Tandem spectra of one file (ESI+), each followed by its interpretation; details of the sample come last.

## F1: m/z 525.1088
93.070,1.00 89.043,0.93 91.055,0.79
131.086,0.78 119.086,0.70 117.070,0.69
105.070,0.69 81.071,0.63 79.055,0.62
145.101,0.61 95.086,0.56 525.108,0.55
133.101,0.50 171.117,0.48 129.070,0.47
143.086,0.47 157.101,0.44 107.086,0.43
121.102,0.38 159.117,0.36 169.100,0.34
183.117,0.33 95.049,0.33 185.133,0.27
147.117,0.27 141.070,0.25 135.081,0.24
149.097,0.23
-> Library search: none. No formula scored well. Fragments with one fitting formula: 171.117 C13H15+, 159.117 C12H15+, 149.097 C10H13O+, 147.117 C11H15+, 145.101 C11H13+, 143.086 C11H11+, 141.070 C11H9+, 135.081 C9H11O+, 133.101 C10H13+, 131.086 C10H11+, 129.070 C10H9+, 121.102 C9H13+, 119.086 C9H11+, 117.070 C9H9+, 107.086 C8H11+, 105.070 C8H9+, 95.086 C7H11+, 95.049 C6H7O+, 93.070 C7H9+, 91.055 C7H7+, 81.071 C6H9+. Possible markers: 91.055 (benzyl or tropylium). Retention time: 9.4 min.

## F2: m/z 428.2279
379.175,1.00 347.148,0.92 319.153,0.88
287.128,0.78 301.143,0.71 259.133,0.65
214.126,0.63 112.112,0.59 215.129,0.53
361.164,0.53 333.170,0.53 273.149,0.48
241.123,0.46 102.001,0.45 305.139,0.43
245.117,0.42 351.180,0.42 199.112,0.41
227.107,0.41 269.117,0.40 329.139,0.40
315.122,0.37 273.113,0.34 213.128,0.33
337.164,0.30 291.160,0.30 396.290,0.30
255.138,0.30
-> Composition C21H34NO8+; not identified further. Retention time: 9.4 min.

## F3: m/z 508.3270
104.107,1.00(C5H14NO+) 508.327,0.67(precursor) 132.102,0.24(C6H14NO2+)
178.107,0.05(C7H16NO4+) 86.097,0.05(C5H12N+)
-> Likely CCC=CCC=CCC=CCC=CCC=CCC(=O)OCC(O)COC(OCC[N+](C)(C)C)C(=O)[O-] or a close isomer (C28H45NO7, [M+H]+). Confidence 0.71. Retention time: 9.5 min.
Candidates for C28H45NO7 [M+H]+, with the chance of each: CCC=CCC=CCC=CCC=CCC=CCC(=O)OCC(O)COC(OCC[N+](C)(C)C)C(=O)[O-] 71%; something else 29%

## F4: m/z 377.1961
377.195,1.00(precursor) 345.170,0.97(C20H25O5+) 285.148,0.85(C18H21O3+)
299.164,0.81(C19H23O3+) 317.175,0.77(C19H25O4+) 257.153,0.69
267.138,0.68(C18H19O2+) 327.159,0.67(C20H23O4+) 193.086,0.66(C11H13O3+)
239.143,0.62(C17H19O+) 225.128,0.56(C16H17O+) 243.138,0.54(C16H19O2+)
153.091,0.53(C9H13O2+) 197.132,0.52(C15H17+) 271.169,0.52(C18H23O2+)
257.117,0.50(C16H17O3+) 229.122,0.50(C15H17O2+) 171.117,0.48(C13H15+)
107.086,0.47(C8H11+) 187.112,0.47(C13H15O+) 317.138,0.46(C18H21O5+)
313.144,0.46(C19H21O4+) 119.086,0.46(C9H11+) 183.117,0.44(C14H15+)
105.070,0.43(C8H9+) 345.133,0.41 243.101,0.41(C15H15O3+)
285.112,0.40
-> Likely formula C21H28O6 ([M+H]+, ion C21H29O6+). Confidence 0.88. Retention time: 9.5 min.

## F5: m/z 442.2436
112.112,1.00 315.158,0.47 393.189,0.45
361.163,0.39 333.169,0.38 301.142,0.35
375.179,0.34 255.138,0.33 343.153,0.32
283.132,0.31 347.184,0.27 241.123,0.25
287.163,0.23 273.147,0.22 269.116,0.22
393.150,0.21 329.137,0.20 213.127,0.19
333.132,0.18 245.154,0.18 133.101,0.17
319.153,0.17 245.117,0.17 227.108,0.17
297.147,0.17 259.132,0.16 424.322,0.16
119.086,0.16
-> Composition C22H36NO8+; not identified further. A better scan would help confirm this. Retention time: 9.5 min.

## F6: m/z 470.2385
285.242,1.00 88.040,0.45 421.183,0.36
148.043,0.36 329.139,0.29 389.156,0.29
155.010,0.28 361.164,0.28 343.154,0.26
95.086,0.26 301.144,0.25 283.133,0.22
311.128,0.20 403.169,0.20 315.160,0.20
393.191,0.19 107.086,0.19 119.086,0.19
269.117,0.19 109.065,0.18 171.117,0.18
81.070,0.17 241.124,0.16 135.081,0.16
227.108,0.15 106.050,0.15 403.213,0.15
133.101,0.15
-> Best ion formula, uncertain: C23H36NO9+. Retention time: 9.5 min.

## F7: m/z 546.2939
285.242,1.00(C17H33O3+) 211.206,0.23(C14H27O+) 95.086,0.18(C7H11+)
109.101,0.11(C8H13+) 156.102,0.09(C8H14NO2+) 303.253,0.09
81.070,0.08(C6H9+) 85.102,0.08(C6H13+) 97.102,0.06(C7H13+)
229.216,0.06(C14H29O2+) 123.117,0.06(C9H15+) 111.117,0.05(C8H15+)
137.133,0.04 511.259,0.04 83.086,0.03
510.358,0.02 191.001,0.02
-> Tentatively the lipid SQMG 14:0 (C23H44O11S, [M+NH4]+). Confidence 0.67. Retention time: 9.6 min.

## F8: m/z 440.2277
391.175,1.00 331.154,0.81(C19H23O5+) 359.149,0.68(C20H23O6+)
299.128,0.58 313.144,0.57(C19H21O4+) 271.133,0.52
285.149,0.45 345.169,0.45 373.164,0.43
363.181,0.43(C20H27O6+) 253.123,0.38 285.242,0.37
327.123,0.35 377.156,0.35 303.160,0.34(C18H23O4+)
239.108,0.34(C16H15O2+) 225.127,0.33(C16H17O+) 243.138,0.32(C16H19O2+)
281.118,0.32 211.113,0.31(C15H15O+) 405.187,0.30
229.122,0.30(C15H17O2+) 423.199,0.30 317.138,0.30
341.138,0.30 121.101,0.27(C9H13+) 107.086,0.27(C8H11+)
257.117,0.27
-> Likely formula C22H30O8 ([M+NH4]+, ion C22H34NO8+). Confidence 0.95. Retention time: 9.6 min.

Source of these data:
Source given for the study: environmental samples
Acquired on: Q Exactive
Study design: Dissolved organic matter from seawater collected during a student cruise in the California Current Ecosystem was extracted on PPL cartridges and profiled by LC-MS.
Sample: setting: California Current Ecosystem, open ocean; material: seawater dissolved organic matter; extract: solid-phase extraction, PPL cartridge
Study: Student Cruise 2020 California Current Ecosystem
Tags: DOM, Ocean, CCE
